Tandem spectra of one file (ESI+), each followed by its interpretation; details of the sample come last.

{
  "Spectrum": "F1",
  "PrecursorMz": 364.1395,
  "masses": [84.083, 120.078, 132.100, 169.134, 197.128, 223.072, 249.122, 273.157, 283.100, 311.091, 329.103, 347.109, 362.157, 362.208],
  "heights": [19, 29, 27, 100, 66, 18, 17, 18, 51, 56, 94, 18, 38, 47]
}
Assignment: Composition C18H22NO7+; not identified further. This scan alone may not settle the call. Much of the strong signal is not assigned to this ion. tR 2.8 min.

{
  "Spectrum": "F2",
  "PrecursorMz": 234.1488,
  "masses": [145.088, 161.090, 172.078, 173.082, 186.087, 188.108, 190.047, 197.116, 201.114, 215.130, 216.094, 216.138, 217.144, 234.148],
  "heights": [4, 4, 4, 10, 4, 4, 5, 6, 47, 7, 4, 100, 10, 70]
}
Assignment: Composition C14H20NO2+; not identified further. This scan alone may not settle the call. tR 2.8 min.
Annotated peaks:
- 234.148 precursor
- 216.138 C14H18NO+ (loss of H2O)
- 188.108 C12H14NO+ (loss of C2H6O)

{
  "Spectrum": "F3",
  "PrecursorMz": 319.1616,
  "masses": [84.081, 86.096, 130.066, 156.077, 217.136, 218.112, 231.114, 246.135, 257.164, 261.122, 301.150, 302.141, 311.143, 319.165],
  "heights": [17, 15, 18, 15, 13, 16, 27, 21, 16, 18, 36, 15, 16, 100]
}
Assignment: Small ions: 86.096 C5H12N+, 84.081 C5H10N+. Commonly read as 86.096 (leucine or isoleucine immonium), 84.081 (lysine or pipecolate immonium), though other structures fit. Formula: undetermined. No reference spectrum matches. tR 2.7 min.

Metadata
Organism: Mus musculus
Mass spectrometer: maXis
Treatment: poly I:C, no Streptococcus
Material: cecum
Data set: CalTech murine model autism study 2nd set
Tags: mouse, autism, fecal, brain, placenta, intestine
